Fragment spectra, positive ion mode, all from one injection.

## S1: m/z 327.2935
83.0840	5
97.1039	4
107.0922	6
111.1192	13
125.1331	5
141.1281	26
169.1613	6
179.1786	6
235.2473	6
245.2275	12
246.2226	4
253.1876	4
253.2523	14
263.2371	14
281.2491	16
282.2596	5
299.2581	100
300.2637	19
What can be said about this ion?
Fragments with one fitting formula: 125.1331 C9H17+. Retention 7.8 min.

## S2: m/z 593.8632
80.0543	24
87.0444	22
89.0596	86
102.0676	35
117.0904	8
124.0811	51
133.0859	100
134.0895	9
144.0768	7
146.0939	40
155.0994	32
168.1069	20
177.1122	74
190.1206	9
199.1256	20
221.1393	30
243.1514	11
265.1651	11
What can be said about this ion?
Fragments with one fitting formula: 144.0768 C5H10N3O2+, 89.0596 C4H9O2+, 87.0444 C4H7O2+. Retention 4.5 min.

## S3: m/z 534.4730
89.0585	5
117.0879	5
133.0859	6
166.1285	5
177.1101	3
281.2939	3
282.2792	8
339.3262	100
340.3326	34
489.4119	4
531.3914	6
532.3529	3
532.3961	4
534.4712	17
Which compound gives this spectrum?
Tentative formulas, best first: C30H64NO6+ (28% of fragment height). Retention 8.7 min.

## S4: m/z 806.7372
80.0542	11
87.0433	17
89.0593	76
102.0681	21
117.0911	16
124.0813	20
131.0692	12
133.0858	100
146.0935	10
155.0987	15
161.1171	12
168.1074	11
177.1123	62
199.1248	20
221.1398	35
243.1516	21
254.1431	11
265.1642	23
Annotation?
Fragments with one fitting formula: 161.1171 C8H17O3+, 117.0911 C6H13O2+, 89.0593 C4H9O2+. Retention 4.5 min.

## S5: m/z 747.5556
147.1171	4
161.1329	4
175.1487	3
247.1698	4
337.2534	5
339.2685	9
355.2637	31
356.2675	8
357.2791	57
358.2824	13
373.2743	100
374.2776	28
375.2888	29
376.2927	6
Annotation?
[M+H-2H2O]+ of C48H78O8; a weak lead is CC(CCC(=O)O)C1CCC2C3C(O)CC4CC(OC(=O)CCC(C)C5CCC6C7C(O)CC8CC(O)CCC8(C)C7CC(O)C56C)CCC4(C)C3CCC12C or something close to it. Likely class: Steroids and steroid derivatives. Retention 6.5 min.
Fragment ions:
- m/z 161.1329 C12H17+
- m/z 247.1698 C16H23O2+
- m/z 337.2534 C24H33O+
- m/z 339.2685 C24H35O+
- m/z 355.2637 C24H35O2+
- m/z 357.2791 C24H37O2+
- m/z 373.2743 C24H37O3+
- m/z 375.2888 C24H39O3+

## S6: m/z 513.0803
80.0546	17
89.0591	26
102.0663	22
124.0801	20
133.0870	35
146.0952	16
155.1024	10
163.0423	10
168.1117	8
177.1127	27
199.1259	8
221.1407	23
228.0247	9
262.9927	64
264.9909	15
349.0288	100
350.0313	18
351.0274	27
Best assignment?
Precursor loses C6H10O5 to 351.0274. Fragments with one fitting formula: 102.0663 C3H8N3O+. Retention 4.6 min.

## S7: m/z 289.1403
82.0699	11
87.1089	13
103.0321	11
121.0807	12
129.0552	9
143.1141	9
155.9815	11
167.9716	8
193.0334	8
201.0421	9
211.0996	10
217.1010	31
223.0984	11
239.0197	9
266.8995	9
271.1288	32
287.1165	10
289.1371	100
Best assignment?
Precursor loses H2O to 271.1288. Fragments with one fitting formula: 129.0552 C6H9O3+. Retention 0.8 min.

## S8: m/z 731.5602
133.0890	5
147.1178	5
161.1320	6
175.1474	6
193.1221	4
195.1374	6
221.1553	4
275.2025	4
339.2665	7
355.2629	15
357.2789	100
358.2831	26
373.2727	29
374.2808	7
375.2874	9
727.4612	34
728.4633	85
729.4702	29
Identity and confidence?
Likely formula C48H74O5 ([M+H]+, ion C48H75O5+). Retention 6.5 min.

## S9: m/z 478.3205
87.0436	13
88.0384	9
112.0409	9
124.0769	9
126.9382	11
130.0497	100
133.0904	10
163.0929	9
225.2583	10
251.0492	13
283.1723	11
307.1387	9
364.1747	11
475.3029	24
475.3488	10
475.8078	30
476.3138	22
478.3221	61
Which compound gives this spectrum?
Fragments with one fitting formula: 130.0497 C5H8NO3+, 87.0436 C4H7O2+. Retention 6.8 min.

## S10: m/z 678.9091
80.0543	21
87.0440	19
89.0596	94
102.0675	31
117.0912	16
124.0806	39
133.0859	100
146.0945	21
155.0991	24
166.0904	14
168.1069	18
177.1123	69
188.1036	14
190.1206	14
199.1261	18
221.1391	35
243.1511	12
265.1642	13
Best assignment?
Fragments with one fitting formula: 117.0912 C6H13O2+, 89.0596 C4H9O2+, 87.0440 C4H7O2+. Retention 4.6 min.

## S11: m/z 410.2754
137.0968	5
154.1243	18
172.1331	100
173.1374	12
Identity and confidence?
Fragments with one fitting formula: 172.1331 C9H18NO2+. Tentative formulas, best first: C19H40NO8+ (61% of fragment height). Retention 2.3 min.

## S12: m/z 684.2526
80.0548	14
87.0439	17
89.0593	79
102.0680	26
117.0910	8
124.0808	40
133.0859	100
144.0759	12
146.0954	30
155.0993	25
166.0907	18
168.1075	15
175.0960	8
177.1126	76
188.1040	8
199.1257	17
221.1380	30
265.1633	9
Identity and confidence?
Fragments with one fitting formula: 117.0910 C6H13O2+, 89.0593 C4H9O2+, 87.0439 C4H7O2+. Retention 4.6 min.

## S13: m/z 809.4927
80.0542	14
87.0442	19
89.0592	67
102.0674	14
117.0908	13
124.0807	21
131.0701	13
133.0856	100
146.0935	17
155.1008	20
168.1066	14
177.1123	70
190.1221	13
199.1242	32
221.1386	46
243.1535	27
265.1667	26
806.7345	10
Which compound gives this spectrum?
Fragments with one fitting formula: 131.0701 C6H11O3+, 117.0908 C6H13O2+, 89.0592 C4H9O2+, 87.0442 C4H7O2+. Retention 4.5 min.

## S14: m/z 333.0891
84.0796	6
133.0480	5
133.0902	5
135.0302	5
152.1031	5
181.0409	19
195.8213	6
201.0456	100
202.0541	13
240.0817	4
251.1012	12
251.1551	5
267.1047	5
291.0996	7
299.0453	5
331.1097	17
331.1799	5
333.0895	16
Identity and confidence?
Precursor loses C5H8O4 to 201.0456. Retention 2.1 min.

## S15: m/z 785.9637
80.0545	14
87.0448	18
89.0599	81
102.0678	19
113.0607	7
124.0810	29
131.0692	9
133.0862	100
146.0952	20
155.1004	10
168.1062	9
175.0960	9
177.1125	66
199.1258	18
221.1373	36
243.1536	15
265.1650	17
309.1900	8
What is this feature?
Fragments with one fitting formula: 89.0599 C4H9O2+. Retention 4.5 min.

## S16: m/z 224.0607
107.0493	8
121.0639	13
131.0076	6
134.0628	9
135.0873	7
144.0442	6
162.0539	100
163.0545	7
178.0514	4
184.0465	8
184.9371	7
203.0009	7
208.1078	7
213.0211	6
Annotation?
No annotation. Retention 1.0 min.

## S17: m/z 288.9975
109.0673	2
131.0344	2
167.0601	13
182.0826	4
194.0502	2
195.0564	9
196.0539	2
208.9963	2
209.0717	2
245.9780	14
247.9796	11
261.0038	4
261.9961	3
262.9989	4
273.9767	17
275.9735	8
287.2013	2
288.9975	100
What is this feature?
Likely formula C13H9BrN2O ([M+H]+, ion C13H10BrN2O+). Retention 2.8 min.

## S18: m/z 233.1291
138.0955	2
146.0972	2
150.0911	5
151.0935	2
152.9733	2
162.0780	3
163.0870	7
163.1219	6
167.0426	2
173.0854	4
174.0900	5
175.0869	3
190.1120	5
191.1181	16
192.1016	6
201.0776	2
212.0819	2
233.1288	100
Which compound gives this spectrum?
Tentative composition C13H17N2O2+. Retention 4.8 min.
Fragment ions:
- m/z 146.0972 C10H12N+ loss of C3H5NO2
- m/z 150.0911 C9H12NO+ loss of C4H5NO
- m/z 162.0780 C9H10N2O+•
- m/z 163.0870 C9H11N2O+ loss of C4H6O
- m/z 175.0869 C10H11N2O+ loss of C3H6O
- m/z 191.1181 C11H15N2O+ loss of C2H2O
- m/z 192.1016 C11H14NO2+ loss of C2H3N
- m/z 233.1288 C13H17N2O2+ (precursor)

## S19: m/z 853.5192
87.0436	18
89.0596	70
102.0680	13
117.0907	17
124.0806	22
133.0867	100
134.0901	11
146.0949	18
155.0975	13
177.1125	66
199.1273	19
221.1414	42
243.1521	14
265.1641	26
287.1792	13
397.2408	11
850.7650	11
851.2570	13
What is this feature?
Fragments with one fitting formula: 89.0596 C4H9O2+, 87.0436 C4H7O2+. Retention 4.5 min.

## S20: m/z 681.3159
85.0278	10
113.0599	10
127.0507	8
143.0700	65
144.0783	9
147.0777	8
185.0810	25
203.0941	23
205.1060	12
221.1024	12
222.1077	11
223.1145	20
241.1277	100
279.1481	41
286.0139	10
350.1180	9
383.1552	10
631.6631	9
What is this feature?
Fragments with one fitting formula: 127.0507 C5H7N2O2+, 113.0599 C6H9O2+, 85.0278 C4H5O2+. Retention 2.2 min.

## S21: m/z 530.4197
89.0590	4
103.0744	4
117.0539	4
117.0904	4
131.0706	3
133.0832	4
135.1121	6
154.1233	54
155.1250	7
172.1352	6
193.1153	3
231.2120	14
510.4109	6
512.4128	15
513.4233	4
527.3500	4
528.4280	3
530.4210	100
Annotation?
Tentative composition C33H56NO4+. Retention 6.8 min.
Ranked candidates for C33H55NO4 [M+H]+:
- CC(CCC(=O)NCC1(CC(=O)O)CCCCC1)C1CCC2C3CCC4CC(O)CCC4(C)C3CCC12C 14%
- none of these 86%
Fragment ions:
- m/z 117.0539 C5H9O3+
- m/z 117.0904 C6H13O2+
- m/z 131.0706 C6H11O3+
- m/z 154.1233 C9H16NO+
- m/z 530.4210 C33H56NO4+ (precursor)

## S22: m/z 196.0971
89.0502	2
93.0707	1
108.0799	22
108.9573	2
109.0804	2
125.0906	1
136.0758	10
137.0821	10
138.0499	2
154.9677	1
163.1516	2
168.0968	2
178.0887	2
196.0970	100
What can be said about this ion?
Composition C10H14NO3+; not identified further. A better scan would help confirm this. Retention 3.0 min.
Fragment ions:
- m/z 93.0707 C7H9+
- m/z 108.0799 C7H10N+ loss of C3H4O3
- m/z 136.0758 C8H10NO+ loss of C2H4O2
- m/z 196.0970 C10H14NO3+ (precursor)

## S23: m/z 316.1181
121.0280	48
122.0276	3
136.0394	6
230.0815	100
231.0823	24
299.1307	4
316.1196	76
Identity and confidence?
Tentative composition C17H18NO5+. Retention 3.8 min.
Fragment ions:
- m/z 121.0280 C7H5O2+
- m/z 136.0394 C7H6NO2+
- m/z 230.0815 C13H12NO3+ loss of C4H6O2
- m/z 316.1196 C17H18NO5+ (precursor)

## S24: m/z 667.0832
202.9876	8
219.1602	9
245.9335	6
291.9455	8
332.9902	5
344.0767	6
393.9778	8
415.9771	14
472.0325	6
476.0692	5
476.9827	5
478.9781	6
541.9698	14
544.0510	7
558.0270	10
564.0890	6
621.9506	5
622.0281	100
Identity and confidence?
Tentative composition C26H24BrN10O5S+. Retention 0.9 min.
Fragment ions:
- m/z 202.9876 C4H3N4O4S+
- m/z 245.9335 C6H5BrN3OS+
- m/z 393.9778 C13H9BrN5O5+
- m/z 472.0325 C21H19BrN3O3S+
- m/z 544.0510 C20H19BrN9O3S+
- m/z 558.0270 C23H13BrN9O4+
- m/z 622.0281 C24H17BrN9O5S+ loss of C2H7N

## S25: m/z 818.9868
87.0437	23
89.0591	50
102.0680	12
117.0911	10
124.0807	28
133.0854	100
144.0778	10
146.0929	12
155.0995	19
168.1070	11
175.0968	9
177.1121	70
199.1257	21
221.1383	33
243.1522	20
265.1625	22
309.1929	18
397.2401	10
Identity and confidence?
Fragments with one fitting formula: 146.0929 C5H12N3O2+, 117.0911 C6H13O2+, 89.0591 C4H9O2+, 87.0437 C4H7O2+. Retention 4.5 min.

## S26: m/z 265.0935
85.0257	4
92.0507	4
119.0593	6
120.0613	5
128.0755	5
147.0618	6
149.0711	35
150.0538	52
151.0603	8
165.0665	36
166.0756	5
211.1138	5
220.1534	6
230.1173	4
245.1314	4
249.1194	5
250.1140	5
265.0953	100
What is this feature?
Fragments with one fitting formula: 151.0603 C5H11O5+. Tentative formulas, best first: C11H13N4O4+ (34% of fragment height). Retention 2.1 min.

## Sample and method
Organism: Homo sapiens
Acquired on: maXis impact HD
Sample: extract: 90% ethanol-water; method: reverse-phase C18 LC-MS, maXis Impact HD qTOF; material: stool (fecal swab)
Data set: American Gut Phase 1 - Metabolomics
